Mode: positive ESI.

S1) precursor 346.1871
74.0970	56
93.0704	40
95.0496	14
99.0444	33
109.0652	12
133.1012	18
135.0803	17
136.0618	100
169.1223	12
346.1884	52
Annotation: Small ions: 169.1223 C10H17O2+, 135.0803 C9H11O+, 99.0444 C5H7O2+, 95.0496 C6H7O+, 93.0704 C7H9+. Elutes at 129 s.

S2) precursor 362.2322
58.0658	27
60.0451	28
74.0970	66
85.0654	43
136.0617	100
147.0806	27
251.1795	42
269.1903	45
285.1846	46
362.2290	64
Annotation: Small ions: 85.0654 C5H9O+, 74.0970 C4H12N+. Elutes at 130 s.

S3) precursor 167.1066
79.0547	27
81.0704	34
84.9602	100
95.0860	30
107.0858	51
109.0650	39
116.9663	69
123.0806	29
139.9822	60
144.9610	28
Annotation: Mass differences fit C2H4O2 to 107.0858. Ion C10H15O2+, likely [M+H]+ of C10H14O2; structure open. Elutes at 130 s.

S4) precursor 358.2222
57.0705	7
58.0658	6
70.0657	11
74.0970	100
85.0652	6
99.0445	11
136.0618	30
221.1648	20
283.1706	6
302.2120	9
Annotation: Ion formula probably C18H32NO6+. Elutes at 130 s.

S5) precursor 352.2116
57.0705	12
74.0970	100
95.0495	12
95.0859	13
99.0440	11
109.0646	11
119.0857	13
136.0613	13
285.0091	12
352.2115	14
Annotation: Ion formula probably C19H30NO5+. Elutes at 130 s.

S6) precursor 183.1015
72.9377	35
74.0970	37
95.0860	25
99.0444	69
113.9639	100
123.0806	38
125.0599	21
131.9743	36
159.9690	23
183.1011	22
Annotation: Mass differences fit C2H4O2 to 123.0806. Ion C10H15O3+, likely [M+H]+ of C10H14O3; structure open. Elutes at 131 s.

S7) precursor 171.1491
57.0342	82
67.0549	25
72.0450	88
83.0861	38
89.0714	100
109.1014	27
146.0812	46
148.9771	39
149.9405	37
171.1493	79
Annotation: Ion C9H19N2O+, likely [M+H]+ of C9H18N2O; structure open. Elutes at 132 s.

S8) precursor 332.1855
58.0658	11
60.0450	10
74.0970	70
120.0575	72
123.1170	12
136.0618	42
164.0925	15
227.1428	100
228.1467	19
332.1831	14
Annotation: Ion formula probably C19H26NO4+. Elutes at 132 s.

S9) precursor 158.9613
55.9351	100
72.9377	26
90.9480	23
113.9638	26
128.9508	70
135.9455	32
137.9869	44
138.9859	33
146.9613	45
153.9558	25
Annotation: Reads as inorganic or metal-containing ion. Elutes at 133 s.

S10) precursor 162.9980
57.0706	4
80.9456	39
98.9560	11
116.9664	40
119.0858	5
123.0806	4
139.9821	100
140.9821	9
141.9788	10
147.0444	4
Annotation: Reads as inorganic or metal-containing ion. Elutes at 134 s.

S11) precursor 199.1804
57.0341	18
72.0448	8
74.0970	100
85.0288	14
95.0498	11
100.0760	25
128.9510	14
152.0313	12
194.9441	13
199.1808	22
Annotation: Ion C11H23N2O+, likely [M+H]+ of C11H22N2O; structure open. Elutes at 134 s.
Candidates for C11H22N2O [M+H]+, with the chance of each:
- 45% 3-cyclohexyl-1,1-diethylurea, CCN(CC)C(=O)NC1CCCCC1
- 55% other

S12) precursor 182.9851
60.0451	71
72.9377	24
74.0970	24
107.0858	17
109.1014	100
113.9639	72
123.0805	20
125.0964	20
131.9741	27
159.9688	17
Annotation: Reads as iron adduct ion (FeC5H7N2O2+). This scan alone may not settle the call. Elutes at 134 s.

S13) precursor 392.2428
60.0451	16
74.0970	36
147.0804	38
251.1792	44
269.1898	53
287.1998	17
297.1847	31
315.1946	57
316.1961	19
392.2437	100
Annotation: Ion formula C22H34NO5+; adduct and structure open. Elutes at 134 s.

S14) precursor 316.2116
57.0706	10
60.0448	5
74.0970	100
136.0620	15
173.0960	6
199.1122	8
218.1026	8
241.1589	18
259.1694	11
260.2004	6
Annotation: Ion formula probably C16H30NO5+. Elutes at 135 s.

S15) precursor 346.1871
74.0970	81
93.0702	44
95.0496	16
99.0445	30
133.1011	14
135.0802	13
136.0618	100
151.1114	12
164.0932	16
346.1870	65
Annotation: Small ions: 164.0932 C7H10N5+, 99.0445 C5H7O2+, 95.0496 C6H7O+, 93.0702 C7H9+, 74.0970 C4H12N+. Ranked ion formulas (unconfirmed): C17H24N5O3+, score 0.53. The first would be C17H23N5O3 as [M+H]+. Elutes at 135 s.

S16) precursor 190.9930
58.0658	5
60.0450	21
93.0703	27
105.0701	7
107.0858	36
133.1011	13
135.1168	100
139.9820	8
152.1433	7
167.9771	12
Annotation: Reads as inorganic or metal-containing ion. This scan alone may not settle the call. Elutes at 135 s.

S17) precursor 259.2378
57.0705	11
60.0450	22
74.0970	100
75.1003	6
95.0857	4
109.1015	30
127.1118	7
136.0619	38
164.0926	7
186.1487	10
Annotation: Ion formula probably C14H31N2O2+. The call may need more than this one scan. Elutes at 136 s.

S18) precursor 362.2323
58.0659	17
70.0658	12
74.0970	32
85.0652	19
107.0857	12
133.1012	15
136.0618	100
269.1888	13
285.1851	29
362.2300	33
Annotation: Ion formula probably C21H32NO4+. This scan alone may not settle the call. Elutes at 137 s.
Candidates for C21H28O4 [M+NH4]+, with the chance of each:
- 7% Formebolone, CC12C=C(C=O)C(=O)C=C1CCC1C2C(O)CC2(C)C1CCC2(C)O
- 3% CC(=O)OCC12CCC(=O)CC1=CCC1C3CCC(=O)C3(C)CCC12
- 90% other

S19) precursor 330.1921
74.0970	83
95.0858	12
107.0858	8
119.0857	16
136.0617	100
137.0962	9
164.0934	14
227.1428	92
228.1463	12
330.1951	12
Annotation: Small ions: 164.0934 C7H10N5+, 137.0962 C9H13O+, 119.0857 C9H11+, 95.0858 C7H11+, 74.0970 C4H12N+. Ranked ion formulas (unconfirmed): C17H24N5O2+, score 0.52. The first would be C17H23N5O2 as [M+H]+. Elutes at 137 s.

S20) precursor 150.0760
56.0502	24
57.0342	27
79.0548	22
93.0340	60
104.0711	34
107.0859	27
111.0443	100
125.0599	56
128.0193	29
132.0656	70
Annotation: Mass differences fit H2O to 132.0656, CH2O2 to 104.0711. Ion C5H12NO4+, likely [M+H]+ of C5H11NO4; structure open. Much of the strong signal is not assigned to this ion. Elutes at 138 s.

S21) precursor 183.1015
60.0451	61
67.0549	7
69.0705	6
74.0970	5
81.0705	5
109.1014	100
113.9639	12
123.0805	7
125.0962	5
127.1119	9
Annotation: Mass differences fit C2H2O3 to 109.1014. Ion C10H15O3+, likely [M+H]+ of C10H14O3; structure open. Elutes at 138 s.
Candidates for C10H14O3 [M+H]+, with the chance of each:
- 9% 2,6-dimethyl-4,10-dioxatricyclo[5.2.1.02,6]decan-3-one, CC12COC(=O)C1(C)C1CCC2O1
- 9% Camphoric anhydride, CC12CCC(C(=O)OC1=O)C2(C)C
- 4% 4,5-dimethyl-3a,4,5,6,7,7a-hexahydro-2-benzofuran-1,3-dione, CC1CCC2C(=O)OC(=O)C2C1C
- 78% other

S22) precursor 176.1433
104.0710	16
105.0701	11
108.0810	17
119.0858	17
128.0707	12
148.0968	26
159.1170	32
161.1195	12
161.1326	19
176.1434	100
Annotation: Mass differences fit C5H8 to 108.0810. Ion formula C12H18N+; adduct and structure open. This scan alone may not settle the call. Elutes at 139 s.

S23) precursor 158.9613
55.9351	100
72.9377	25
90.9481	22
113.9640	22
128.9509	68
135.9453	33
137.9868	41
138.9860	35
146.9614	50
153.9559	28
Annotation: Reads as inorganic or metal-containing ion. Elutes at 139 s.

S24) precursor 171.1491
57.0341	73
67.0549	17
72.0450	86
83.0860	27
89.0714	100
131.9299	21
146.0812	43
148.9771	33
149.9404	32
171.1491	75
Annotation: Ion C9H19N2O+, likely [M+H]+ of C9H18N2O; structure open. Elutes at 139 s.

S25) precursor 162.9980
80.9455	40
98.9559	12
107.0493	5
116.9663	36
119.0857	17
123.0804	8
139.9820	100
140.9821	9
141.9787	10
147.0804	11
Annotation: Reads as inorganic or metal-containing ion. This scan alone may not settle the call. Elutes at 139 s.

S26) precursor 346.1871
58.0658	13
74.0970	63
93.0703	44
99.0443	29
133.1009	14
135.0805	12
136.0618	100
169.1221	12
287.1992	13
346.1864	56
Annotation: Small ions: 169.1221 C10H17O2+, 135.0805 C9H11O+, 99.0443 C5H7O2+, 93.0703 C7H9+, 74.0970 C4H12N+. Elutes at 141 s.

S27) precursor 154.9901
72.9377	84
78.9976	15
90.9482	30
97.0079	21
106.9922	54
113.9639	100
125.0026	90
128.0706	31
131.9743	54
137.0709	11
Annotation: Reads as iron adduct ion (FeC4H7N2O+). Elutes at 141 s.

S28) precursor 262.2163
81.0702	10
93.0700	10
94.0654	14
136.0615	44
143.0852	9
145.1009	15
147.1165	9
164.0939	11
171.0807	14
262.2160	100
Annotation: Ion formula probably C17H28NO+. Elutes at 141 s.

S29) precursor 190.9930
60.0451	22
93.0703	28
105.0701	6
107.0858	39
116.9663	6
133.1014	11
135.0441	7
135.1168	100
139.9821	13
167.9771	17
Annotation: Reads as inorganic or metal-containing ion. This scan alone may not settle the call. Elutes at 142 s.

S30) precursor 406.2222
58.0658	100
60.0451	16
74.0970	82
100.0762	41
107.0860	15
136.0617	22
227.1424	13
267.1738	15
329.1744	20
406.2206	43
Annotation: Ion formula probably C22H32NO6+. Elutes at 142 s.

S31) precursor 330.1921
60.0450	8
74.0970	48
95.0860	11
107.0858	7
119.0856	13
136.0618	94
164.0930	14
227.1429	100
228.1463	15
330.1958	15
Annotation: Small ions: 164.0930 C7H10N5+, 119.0856 C9H11+, 107.0858 C8H11+, 95.0860 C7H11+. Elutes at 143 s.

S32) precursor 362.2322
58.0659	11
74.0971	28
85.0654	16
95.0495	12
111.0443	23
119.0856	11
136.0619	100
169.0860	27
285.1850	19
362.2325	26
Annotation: Ion formula C21H32NO4+; adduct and structure open. This scan alone may not settle the call. Elutes at 143 s.

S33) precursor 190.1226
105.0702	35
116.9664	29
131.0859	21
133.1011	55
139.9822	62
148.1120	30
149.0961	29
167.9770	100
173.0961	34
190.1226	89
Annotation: Mass differences fit NH3 to 173.0961, C2H2O to 148.1120. Ion formula C12H16NO+; adduct and structure open. Elutes at 143 s.

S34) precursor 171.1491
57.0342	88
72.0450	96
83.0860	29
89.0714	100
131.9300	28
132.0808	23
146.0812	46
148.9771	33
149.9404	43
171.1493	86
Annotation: Ion C9H19N2O+, likely [M+H]+ of C9H18N2O; structure open. Elutes at 144 s.

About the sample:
Source given for the study: environmental samples
Instrument: Q Exactive HF
Preparation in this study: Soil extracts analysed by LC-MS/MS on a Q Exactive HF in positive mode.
Material: forest soil
Method: positive mode LC-MS/MS, Q Exactive HF
Setting: forest
Title: Tuebingen Forest Soil Meta-Metabolome
Repository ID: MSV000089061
